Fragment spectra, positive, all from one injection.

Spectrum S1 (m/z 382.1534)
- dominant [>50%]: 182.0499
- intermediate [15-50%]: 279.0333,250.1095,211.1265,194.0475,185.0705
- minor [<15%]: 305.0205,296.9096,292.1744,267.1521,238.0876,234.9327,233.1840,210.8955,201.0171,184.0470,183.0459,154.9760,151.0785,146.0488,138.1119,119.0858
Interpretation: Ion C16H24N5O4S+, likely [M+H]+ of C16H23N5O4S; structure open. Class: Purine nucleosides. Estimated probability 0.75. RT = 296 s.
Assigned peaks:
267.1521 C14H23N2OS+ loss of C2HN3O3
211.1265 C11H19N2S+ loss of C5H5N3O4
194.0475 C6H12NO4S+ loss of C10H12N4
184.0470 C5H6N5O3+ loss of C11H18OS
182.0499 C6H8N5S+
151.0785 C6H15O2S+
119.0858 C9H11+
Possible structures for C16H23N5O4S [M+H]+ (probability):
CSc1nc(NCC=C(C)C)c2ncn(C3OC(CO)C(O)C3O)c2n1, p=48%
C=C(C)CCNc1nc(SC)nc2c1ncn2C1OC(CO)C(O)C1O, p=4%
CSc1nc2c(NCC=C(C)C)ncnc2n1C1OC(CO)C(O)C1O, p=3%
something else, p=45%

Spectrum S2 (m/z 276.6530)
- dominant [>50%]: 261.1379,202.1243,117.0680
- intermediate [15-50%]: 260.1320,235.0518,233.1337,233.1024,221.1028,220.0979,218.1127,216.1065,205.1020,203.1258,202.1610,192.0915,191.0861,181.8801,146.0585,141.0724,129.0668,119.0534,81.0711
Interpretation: Unassigned. RT = 404 s

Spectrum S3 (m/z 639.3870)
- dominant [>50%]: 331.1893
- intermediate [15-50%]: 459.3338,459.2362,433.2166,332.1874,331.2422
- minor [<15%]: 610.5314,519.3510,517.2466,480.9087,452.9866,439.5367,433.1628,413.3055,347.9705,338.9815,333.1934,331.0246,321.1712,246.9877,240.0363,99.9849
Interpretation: Ion formula probably C36H56NaO8+. RT = 405 s

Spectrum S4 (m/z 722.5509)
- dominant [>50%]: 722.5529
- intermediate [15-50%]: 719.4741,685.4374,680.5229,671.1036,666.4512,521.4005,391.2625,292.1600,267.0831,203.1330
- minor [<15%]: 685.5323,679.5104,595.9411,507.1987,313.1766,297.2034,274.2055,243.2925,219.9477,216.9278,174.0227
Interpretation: Ion formula probably C40H77NNaO8+. Another ion of the same compound would help confirm this. RT = 660 s

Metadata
Organism or sample type: Mus musculus
MS platform: maXis
This injection: method: extraction methanol-water (1:1); C18 positive ESI; extract: methanol-water (1:1); health: healthy; sex: female; genotype: germ free
Data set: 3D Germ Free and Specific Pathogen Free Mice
Keywords: mouse
